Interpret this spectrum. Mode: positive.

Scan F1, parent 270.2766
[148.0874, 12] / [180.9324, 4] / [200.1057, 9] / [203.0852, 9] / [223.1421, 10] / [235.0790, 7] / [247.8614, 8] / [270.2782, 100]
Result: Ion formula probably C17H36NO+. A better scan would help confirm this. RT = 8.6 min

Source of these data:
Organism or sample type: Mus musculus
Acquired on: maXis
Data set: CalTech murine model autism study
